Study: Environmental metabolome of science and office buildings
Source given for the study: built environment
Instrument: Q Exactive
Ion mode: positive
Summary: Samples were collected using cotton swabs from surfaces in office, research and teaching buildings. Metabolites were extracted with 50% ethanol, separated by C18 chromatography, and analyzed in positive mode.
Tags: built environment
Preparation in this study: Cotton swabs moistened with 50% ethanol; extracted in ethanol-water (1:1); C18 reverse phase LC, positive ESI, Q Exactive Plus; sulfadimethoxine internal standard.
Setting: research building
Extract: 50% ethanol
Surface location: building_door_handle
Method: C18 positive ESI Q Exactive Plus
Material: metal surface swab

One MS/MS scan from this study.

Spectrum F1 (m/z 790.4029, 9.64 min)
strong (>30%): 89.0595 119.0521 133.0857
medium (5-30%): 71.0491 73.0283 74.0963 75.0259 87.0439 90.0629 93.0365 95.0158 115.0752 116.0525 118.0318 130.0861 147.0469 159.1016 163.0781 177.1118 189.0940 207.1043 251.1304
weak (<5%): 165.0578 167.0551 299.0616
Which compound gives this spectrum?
Fragments with one fitting formula: 159.1016 C8H15O3+, 130.0861 C6H12NO2+, 115.0752 C6H11O2+, 89.0595 C4H9O2+, 87.0439 C4H7O2+, 74.0963 C4H12N+, 73.0283 C3H5O2+, 71.0491 C4H7O+.
